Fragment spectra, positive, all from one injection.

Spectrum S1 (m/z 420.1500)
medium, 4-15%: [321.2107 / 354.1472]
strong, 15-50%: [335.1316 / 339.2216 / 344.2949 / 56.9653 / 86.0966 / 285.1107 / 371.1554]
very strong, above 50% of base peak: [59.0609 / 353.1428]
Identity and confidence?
By mass alone: 86.0966 C5H12N+, 59.0609 C2H7N2+. Elutes at 13.7 min.

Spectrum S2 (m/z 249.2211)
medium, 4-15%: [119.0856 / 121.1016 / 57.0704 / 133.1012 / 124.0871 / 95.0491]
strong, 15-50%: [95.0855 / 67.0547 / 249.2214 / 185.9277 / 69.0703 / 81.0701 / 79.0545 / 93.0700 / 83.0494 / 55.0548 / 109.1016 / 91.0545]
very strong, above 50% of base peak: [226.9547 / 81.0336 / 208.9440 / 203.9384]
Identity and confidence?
Ion formula probably C17H29O+. Elutes at 13.8 min.
Peak assignments: 55.0548: C4H7+; 57.0704: C4H9+; 67.0547: C5H7+; 69.0703: C5H9+; 79.0545: C6H7+; 81.0336: C5H5O+; 81.0701: C6H9+; 83.0494: C5H7O+; 91.0545: C7H7+; 93.0700: C7H9+; 95.0491: C6H7O+; 95.0855: C7H11+; 109.1016: C8H13+; 119.0856: C9H11+; 121.1016: C9H13+; 133.1012: C10H13+; 249.2214: C17H29O+ precursor

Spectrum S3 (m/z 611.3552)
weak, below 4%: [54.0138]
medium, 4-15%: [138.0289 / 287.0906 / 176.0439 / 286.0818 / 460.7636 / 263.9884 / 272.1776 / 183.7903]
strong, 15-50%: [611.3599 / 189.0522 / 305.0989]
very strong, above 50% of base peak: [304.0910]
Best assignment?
[M+K]+ of C31H56O9; a weak lead is CCCCCCCCCc1ccc(OCCOCCOCCOCCOCCOCCOCCOCCO)cc1 or something close to it. Class: Phenol ethers. Another ion of the same compound would help confirm this. Elutes at 13.0 min.
Peak assignments: 189.0522: C6H14KO4+; 305.0989: C11H22KO7+; 611.3599: C31H56KO9+ precursor

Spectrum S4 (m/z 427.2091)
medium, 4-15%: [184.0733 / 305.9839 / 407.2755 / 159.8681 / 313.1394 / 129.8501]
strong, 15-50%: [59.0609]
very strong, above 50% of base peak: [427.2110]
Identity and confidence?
The ion is C23H32NaO6+. Another ion of the same compound would help confirm this. Elutes at 14.2 min.

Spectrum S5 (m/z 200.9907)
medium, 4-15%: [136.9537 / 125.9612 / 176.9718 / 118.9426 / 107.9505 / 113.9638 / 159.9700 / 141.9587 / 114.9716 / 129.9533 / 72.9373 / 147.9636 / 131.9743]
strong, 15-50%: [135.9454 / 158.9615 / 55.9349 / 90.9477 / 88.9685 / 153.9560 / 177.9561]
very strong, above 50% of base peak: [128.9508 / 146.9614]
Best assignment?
Reads as inorganic or metal-containing ion. Elutes at 14.4 min.

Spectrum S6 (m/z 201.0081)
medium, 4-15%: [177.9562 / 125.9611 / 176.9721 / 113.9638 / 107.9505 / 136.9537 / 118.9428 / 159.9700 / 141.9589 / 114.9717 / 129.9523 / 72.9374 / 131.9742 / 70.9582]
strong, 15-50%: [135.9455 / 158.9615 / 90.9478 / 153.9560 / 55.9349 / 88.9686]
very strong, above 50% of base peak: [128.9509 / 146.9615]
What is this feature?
Reads as inorganic or metal-containing ion. Elutes at 14.6 min.

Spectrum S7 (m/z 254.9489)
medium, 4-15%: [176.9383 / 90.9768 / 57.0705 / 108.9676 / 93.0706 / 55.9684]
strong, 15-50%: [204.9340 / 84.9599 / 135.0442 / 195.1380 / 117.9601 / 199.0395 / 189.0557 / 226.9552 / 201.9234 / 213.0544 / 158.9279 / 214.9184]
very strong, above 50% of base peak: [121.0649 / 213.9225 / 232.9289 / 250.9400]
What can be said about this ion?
Reads as inorganic or metal-containing ion. Elutes at 13.9 min.

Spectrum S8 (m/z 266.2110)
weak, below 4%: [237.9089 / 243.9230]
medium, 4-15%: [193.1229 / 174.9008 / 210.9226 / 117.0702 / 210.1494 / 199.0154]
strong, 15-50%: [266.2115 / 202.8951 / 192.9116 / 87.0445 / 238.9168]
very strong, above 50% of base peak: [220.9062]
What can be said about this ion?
Ion formula probably C16H28NO2+. A better scan would help confirm this. Much of the strong signal is not assigned to this ion. Elutes at 12.9 min.

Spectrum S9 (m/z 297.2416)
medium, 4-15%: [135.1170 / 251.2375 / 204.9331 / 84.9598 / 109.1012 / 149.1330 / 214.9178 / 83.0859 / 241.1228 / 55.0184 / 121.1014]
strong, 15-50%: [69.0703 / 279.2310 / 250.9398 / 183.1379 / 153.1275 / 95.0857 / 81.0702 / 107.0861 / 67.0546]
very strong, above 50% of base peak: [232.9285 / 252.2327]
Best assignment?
Ion formula probably C18H33O3+. Elutes at 13.2 min.
Peak assignments: 55.0184: C3H3O+; 67.0546: C5H7+; 69.0703: C5H9+; 81.0702: C6H9+; 83.0859: C6H11+; 95.0857: C7H11+; 107.0861: C8H11+; 109.1012: C8H13+; 121.1014: C9H13+; 135.1170: C10H15+; 149.1330: C11H17+; 153.1275: C10H17O+; 183.1379: C11H19O2+; 251.2375: C17H31O+ (CH2O2 lost); 279.2310: C18H31O2+ (H2O lost)

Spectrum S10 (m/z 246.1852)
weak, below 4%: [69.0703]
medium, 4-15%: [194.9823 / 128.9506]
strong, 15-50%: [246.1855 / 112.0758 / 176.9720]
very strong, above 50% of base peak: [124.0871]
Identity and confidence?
By mass alone: 112.0758 C6H10NO+. Elutes at 14.2 min.

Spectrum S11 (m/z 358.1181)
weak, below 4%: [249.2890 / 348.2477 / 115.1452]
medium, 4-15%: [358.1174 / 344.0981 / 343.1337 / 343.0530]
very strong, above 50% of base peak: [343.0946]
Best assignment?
Ranked ion formulas (unconfirmed): C21H16N3O3+ (38% of fragment height). Elutes at 13.5 min.

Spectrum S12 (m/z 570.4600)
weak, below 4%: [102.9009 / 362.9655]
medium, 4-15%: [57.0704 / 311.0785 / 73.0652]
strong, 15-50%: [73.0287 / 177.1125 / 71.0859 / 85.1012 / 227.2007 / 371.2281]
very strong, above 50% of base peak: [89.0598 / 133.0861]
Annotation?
[M+NH4]+ of C29H60O9; a weak lead is CCCCCCCCCCCCCOCCOCCOCCOCCOCCOCCOCCOCCO or something close to it. Class: Organooxygen compounds. Elutes at 14.1 min.
Possible structures for C29H60O9 [M+NH4]+ (probability): CCCCCCCCCCCCCOCCOCCOCCOCCOCCOCCOCCOCCO 54%; CC(C)CCCCCCCCCCOCCOCCOCCOCCOCCOCCOCCOCCO 5%; CCCCCCCCCCCC(C)OCCOCCOCCOCCOCCOCCOCCOCCO 4%; not listed 37%
Peak assignments: 57.0704: C4H9+; 71.0859: C5H11+; 73.0287: C3H5O2+; 73.0652: C4H9O+; 85.1012: C6H13+; 89.0598: C4H9O2+; 133.0861: C6H13O3+; 177.1125: C8H17O4+; 227.2007: C14H27O2+; 371.2281: C16H35O9+

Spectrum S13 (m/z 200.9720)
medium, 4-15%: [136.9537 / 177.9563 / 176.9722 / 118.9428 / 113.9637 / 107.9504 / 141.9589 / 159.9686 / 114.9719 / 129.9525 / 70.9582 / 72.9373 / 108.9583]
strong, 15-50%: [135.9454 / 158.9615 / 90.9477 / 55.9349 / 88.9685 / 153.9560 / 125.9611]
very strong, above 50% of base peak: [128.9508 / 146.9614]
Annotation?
Reads as inorganic or metal-containing ion. Elutes at 13.8 min.

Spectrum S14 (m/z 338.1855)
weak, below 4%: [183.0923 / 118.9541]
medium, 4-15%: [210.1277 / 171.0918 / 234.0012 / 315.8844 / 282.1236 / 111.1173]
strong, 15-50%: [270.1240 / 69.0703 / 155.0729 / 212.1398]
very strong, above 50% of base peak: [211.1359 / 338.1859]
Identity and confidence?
Likely formula C20H23N3O2 ([M+H]+, ion C20H24N3O2+). Elutes at 12.7 min.
Peak assignments: 69.0703: C5H9+; 111.1173: C8H15+; 155.0729: C11H9N+•; 171.0918: C11H11N2+; 210.1277: C15H16N+; 211.1359: C15H17N+•; 270.1240: C15H16N3O2+ (C5H8 lost); 282.1236: C16H16N3O2+ (C4H8 lost); 338.1859: C20H24N3O2+ precursor

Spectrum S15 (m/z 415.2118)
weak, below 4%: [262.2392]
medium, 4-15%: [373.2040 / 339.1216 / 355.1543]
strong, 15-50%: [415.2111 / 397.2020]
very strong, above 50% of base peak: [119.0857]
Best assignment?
Ion formula probably C24H31O6+. Elutes at 12.9 min.
Possible structures (probability): Schizandrin, COc1cc2c(c(OC)c1OC)-c1c(cc(OC)c(OC)c1OC)CC(C)(O)C(C)C2 as [M+H-H2O]+ 29%; Dimethyldibenzylidene sorbitol, Cc1ccc(C2OC3COC(c4ccc(C)c(C)c4)OC3C(C(O)CO)O2)cc1C as [M+H]+ 3%; not listed 68%
Peak assignments: 119.0857: C9H11+; 355.1543: C21H23O5+ (C3H8O lost); 397.2020: C24H29O5+ (H2O lost); 415.2111: C24H31O6+ precursor

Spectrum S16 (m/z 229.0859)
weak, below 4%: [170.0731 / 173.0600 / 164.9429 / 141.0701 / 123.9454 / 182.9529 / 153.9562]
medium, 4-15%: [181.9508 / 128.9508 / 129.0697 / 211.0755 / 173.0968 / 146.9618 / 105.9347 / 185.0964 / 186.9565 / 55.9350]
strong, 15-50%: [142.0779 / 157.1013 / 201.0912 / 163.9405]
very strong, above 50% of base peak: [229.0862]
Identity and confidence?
[M+H]+ of C14H12O3; a weak lead is trioxsalen, Cc1cc2cc3c(C)cc(=O)oc3c(C)c2o1 or something close to it. Class: Coumarins and derivatives. Elutes at 13.9 min.
Possible structures for C14H12O3 [M+H]+ (probability): trioxsalen, Cc1cc2cc3c(C)cc(=O)oc3c(C)c2o1 22%; 4,10-dimethyl-8H-pyrano[3,2-g]chromen-2-one, Cc1cc(=O)oc2c(C)c3c(cc12)C=CCO3 4%; not listed 74%
Peak assignments: 129.0697: C10H9+; 141.0701: C11H9+ (C3H4O3 lost); 142.0779: C11H10+•; 157.1013: C12H13+ (C2O3 lost); 173.0600: C11H9O2+ (C3H4O lost); 173.0968: C12H13O+ (C2O2 lost); 185.0964: C13H13O+ (CO2 lost); 201.0912: C13H13O2+ (CO lost); 211.0755: C14H11O2+ (H2O lost); 229.0862: C14H13O3+ precursor

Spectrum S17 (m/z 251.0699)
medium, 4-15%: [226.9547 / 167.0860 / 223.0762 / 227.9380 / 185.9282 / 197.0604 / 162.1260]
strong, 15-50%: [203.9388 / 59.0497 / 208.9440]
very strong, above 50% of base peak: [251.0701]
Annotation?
Ion formula probably C16H11O3+. Elutes at 13.3 min.

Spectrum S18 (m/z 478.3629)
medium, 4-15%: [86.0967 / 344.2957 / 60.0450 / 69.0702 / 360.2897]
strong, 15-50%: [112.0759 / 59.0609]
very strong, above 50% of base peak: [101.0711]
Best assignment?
Ranked ion formulas (unconfirmed): C27H48N3O4+ (89% of fragment height). By mass alone: 112.0759 C6H10NO+, 101.0711 C4H9N2O+, 86.0967 C5H12N+, 69.0702 C5H9+, 60.0450 C2H6NO+, 59.0609 C2H7N2+. Elutes at 14.2 min.

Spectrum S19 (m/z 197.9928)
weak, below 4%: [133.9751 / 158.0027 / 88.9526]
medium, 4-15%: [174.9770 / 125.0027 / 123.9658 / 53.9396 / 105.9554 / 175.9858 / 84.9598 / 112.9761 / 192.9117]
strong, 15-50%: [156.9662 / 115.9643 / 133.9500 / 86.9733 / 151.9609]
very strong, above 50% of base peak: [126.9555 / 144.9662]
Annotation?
Reads as inorganic or metal-containing ion. Elutes at 14.4 min.

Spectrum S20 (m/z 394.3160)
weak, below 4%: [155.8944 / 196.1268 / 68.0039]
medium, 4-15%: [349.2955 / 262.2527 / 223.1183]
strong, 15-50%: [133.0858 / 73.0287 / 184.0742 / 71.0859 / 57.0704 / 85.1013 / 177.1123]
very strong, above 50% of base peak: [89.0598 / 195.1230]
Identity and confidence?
Ranked ion formulas (unconfirmed): C20H44NO6+ (82% of fragment height). If right, neutral C20H40O6, [M+NH4]+. If C20H44NO6+: peaks explained: 349.2955 C19H41O5+, 262.2527 C18H32N+, 223.1183 C9H19O6+, 195.1230 C8H19O5+, 177.1123 C8H17O4+, 133.0858 C6H13O3+, 89.0598 C4H9O2+, 85.1013 C6H13+, 73.0287 C3H5O2+, 71.0859 C5H11+, 57.0704 C4H9+. Losses from the precursor: CH3NO to 349.2955. Elutes at 14.4 min.

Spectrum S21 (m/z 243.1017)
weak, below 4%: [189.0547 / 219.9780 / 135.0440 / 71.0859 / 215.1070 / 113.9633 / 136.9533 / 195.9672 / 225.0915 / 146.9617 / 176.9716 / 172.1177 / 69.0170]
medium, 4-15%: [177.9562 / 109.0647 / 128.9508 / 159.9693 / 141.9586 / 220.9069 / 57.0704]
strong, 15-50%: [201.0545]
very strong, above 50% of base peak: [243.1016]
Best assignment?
Losses from the precursor: H2O to 225.0915, CO to 215.1070, C3H6 to 201.0545. By mass alone: 109.0647 C7H9O+, 71.0859 C5H11+, 57.0704 C4H9+. Elutes at 13.9 min.

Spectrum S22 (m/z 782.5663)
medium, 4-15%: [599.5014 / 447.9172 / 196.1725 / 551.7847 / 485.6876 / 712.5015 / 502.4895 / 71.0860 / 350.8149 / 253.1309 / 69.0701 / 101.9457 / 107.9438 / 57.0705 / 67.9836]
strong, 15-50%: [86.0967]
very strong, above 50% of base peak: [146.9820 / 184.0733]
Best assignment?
Likely formula C42H82NO8P ([M+Na]+, ion C42H82NNaO8P+). Class: Glycerophospholipids. Elutes at 13.8 min.
Peak assignments: 57.0705: C4H9+; 69.0701: C5H9+; 71.0860: C5H11+; 86.0967: C5H12N+; 146.9820: C2H5NaO4P+

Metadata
Mass spectrometer: Q-Exactive plus
Study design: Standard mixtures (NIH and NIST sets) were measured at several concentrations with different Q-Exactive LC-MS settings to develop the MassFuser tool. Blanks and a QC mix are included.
Sample metadata: method: MS1 resolution 35K, TOP4; run type: standard; material: NIH standard mixture; dose: concentration level 2
Title: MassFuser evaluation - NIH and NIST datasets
